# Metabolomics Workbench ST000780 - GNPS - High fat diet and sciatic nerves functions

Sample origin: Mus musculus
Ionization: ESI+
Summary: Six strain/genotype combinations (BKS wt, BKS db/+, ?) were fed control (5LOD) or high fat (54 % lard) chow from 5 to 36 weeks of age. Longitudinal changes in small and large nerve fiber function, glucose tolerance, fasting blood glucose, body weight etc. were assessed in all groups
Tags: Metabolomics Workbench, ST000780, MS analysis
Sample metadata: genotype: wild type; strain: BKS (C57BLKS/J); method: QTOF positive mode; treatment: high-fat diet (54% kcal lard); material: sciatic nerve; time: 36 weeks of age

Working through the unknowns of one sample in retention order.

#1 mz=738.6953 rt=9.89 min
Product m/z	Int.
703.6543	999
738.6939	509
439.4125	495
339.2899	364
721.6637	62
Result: Composition C46H92NO5+; not identified further.

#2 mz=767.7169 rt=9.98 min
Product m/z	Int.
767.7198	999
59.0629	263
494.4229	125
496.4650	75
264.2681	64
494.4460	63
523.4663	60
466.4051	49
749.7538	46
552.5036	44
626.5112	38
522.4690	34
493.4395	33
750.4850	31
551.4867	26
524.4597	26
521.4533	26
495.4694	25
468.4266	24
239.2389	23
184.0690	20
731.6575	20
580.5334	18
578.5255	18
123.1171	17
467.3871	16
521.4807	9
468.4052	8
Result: Tentative composition C47H95N2O5+. Another ion of the same compound would help confirm this.

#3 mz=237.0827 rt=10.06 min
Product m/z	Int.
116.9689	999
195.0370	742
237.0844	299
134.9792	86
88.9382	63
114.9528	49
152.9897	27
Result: Reads as calcium adduct ion (CaC8H21O3S+).

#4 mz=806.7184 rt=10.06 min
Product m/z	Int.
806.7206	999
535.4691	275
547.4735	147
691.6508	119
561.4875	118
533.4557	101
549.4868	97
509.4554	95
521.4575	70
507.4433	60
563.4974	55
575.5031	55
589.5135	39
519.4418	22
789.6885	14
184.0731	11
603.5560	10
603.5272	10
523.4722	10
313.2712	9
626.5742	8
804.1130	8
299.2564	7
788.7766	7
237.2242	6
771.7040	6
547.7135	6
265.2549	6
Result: Composition C50H96NO6+; not identified further. Likely class: Glycerolipids.
Fragment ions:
  806.7206: C50H96NO6+ (precursor)
  575.5031: C37H67O4+
  561.4875: C36H65O4+
  549.4868: C35H65O4+
  547.4735: C35H63O4+
  533.4557: C34H61O4+
  521.4575: C33H61O4+
  519.4418: C33H59O4+
  509.4554: C32H61O4+
  507.4433: C32H59O4+

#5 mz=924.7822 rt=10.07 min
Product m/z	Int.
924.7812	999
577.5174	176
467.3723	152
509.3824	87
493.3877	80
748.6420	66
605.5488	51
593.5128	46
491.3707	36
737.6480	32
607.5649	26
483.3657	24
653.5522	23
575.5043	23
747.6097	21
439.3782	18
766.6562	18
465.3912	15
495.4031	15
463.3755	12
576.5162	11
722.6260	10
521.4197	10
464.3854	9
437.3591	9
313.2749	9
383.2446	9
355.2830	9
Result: Tentative composition C59H104NO6+. The selected precursor is its M+2 isotope peak.

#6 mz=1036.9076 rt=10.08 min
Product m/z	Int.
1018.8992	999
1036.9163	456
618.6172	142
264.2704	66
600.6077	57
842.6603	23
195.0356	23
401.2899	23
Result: Likely the lipid HexCer 57:2;O3 (C63H121NO9, [M+H]+).
Fragment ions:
  1036.9163: C63H122NO9+ (precursor)
  1018.8992: C63H120NO8+
  618.6172: C41H80NO2+
  600.6077: C41H78NO+
  264.2704: C18H34N+

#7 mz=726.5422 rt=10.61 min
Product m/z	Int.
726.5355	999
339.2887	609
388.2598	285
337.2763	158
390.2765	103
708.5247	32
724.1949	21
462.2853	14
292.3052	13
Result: Candidate ion formulas, none certain: C41H77NO7P+ 0.71. If right, neutral C41H76NO7P, [M+H]+. Assuming C41H77NO7P+: peaks explained: 390.2765 C20H41NO4P+, 388.2598 C20H39NO4P+, 339.2887 C21H39O3+, 337.2763 C21H37O3+. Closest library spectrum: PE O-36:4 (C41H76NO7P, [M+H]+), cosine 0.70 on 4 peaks; too weak to name it. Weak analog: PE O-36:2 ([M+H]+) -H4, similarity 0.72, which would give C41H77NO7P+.

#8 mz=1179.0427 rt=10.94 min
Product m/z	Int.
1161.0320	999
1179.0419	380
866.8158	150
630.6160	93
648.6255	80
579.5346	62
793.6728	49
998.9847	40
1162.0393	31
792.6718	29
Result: C72H140NO10+; most likely C72H139NO10 as [M+H]+. No structure assigned. Likely class: Sphingolipids.
Possible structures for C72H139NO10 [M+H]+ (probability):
  CCCCCCCCCCCCCC=CC(O)C(COC1OC(CO)C(O)C(O)C1OC(=O)CCCCCCCCCCCCCCCCCCCCCCC)NC(=O)C(O)CCCCCCCCCCCCCCCCCCCCCC: 25%
  something else: 75%
Fragment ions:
  1179.0419: C72H140NO10+ (precursor)
  1161.0320: C72H138NO9+
  998.9847: C66H128NO4+
  866.8158: C54H108NO6+
  793.6728: C45H93O10+

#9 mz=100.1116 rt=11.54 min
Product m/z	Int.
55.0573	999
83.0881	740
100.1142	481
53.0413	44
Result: Tentative composition C6H14N+. This scan alone may not settle the call.

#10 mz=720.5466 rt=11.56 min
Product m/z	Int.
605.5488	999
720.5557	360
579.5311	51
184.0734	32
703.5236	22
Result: Candidate ion formulas, none certain: C39H79NO8P+ 0.35. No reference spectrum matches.

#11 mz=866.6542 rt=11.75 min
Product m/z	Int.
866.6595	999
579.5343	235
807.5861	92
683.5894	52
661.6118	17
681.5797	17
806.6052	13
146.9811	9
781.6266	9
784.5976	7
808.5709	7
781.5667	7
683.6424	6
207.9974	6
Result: A weak lead: PC 40:1, C48H94NO8P, [M+Na]+. This scan alone may not settle the call.
Fragment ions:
  866.6595: C48H94NNaO8P+ (precursor)
  807.5861: C45H85NaO8P+
  806.6052: C45H86NNaO7P+

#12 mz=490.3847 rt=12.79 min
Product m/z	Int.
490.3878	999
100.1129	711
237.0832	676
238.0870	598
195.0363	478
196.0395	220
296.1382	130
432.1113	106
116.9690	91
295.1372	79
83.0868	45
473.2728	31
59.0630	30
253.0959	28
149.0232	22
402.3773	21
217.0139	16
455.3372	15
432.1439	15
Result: By mass alone: 100.1129 C6H14N+, 83.0868 C6H11+. No confident formula. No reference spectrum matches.

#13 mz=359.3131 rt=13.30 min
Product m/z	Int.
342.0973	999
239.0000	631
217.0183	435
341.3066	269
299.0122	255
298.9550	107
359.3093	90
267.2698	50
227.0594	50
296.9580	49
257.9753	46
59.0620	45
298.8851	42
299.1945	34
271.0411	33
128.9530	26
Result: Composition C21H43O4+; not identified further.

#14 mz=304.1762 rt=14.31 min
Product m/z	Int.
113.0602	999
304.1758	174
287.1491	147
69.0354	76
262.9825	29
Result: [M+NH4]+ of C14H22O6; a weak lead is C=C(C)C(=O)OCCOCCOCCOC(=O)C(=C)C or something close to it. Likely class: Carboxylic acids and derivatives.
Possible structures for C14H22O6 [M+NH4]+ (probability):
  C=C(C)C(=O)OCCOCCOCCOC(=O)C(=C)C: 47%
  something else: 53%
Fragment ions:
  304.1758: C14H26NO6+ (precursor)
  287.1491: C14H23O6+
  113.0602: C6H9O2+

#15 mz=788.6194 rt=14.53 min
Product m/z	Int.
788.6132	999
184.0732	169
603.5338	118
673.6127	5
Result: A weak lead: PC 36:1, C44H86NO8P, [M+H]+. This scan alone may not settle the call.
Fragment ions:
  788.6132: C44H87NO8P+ (precursor)
  603.5338: C39H71O4+
  184.0732: C5H15NO4P+

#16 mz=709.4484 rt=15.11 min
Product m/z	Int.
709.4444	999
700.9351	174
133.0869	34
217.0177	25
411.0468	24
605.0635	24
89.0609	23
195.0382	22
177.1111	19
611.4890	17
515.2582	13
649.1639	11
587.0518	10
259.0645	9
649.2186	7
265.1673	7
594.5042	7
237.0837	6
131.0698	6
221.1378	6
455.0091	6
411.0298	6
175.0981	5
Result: By mass alone: 133.0869 C6H13O3+, 89.0609 C4H9O2+. Possible markers: 133.0869 (polyethylene glycol unit). No confident formula. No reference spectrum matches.

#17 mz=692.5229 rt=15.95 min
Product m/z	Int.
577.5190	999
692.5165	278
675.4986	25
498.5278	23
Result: Tentative composition C37H75NO8P+. Likely class: Glycerophospholipids.

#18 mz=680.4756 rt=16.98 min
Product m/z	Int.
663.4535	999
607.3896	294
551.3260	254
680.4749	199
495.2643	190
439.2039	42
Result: Likely Tris(2,4-di-tert-butylphenyl)phosphate, CC(C)(C)c1ccc(OP(=O)(Oc2ccc(C(C)(C)C)cc2C(C)(C)C)Oc2ccc(C(C)(C)C)cc2C(C)(C)C)c(C(C)(C)C)c1 (C42H63O4P, [M+NH4]+). Likely class: Organic phosphoric acids and derivatives.
Possible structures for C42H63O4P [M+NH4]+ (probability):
  Tris(2,4-di-tert-butylphenyl)phosphate, CC(C)(C)c1ccc(OP(=O)(Oc2ccc(C(C)(C)C)cc2C(C)(C)C)Oc2ccc(C(C)(C)C)cc2C(C)(C)C)c(C(C)(C)C)c1: 73%
  tris(3,5-ditert-butylphenyl) phosphate, CC(C)(C)c1cc(OP(=O)(Oc2cc(C(C)(C)C)cc(C(C)(C)C)c2)Oc2cc(C(C)(C)C)cc(C(C)(C)C)c2)cc(C(C)(C)C)c1: 4%
  something else: 23%
Fragment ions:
  680.4749: C42H67NO4P+ (precursor)
  663.4535: C42H64O4P+
  607.3896: C38H56O4P+
  551.3260: C34H48O4P+
  495.2643: C30H40O4P+
  439.2039: C26H32O4P+

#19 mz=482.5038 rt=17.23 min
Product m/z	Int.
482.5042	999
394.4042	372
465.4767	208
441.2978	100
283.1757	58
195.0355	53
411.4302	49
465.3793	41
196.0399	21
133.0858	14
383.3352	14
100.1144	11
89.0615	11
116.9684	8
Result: Candidate ion formulas, none certain: C30H64N3O+ 0.83. If right, neutral C30H63N3O, [M+H]+. Assuming C30H64N3O+: fragments: 465.4767 C30H61N2O+, 411.4302 C26H55N2O+, 394.4042 C26H52NO+. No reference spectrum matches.
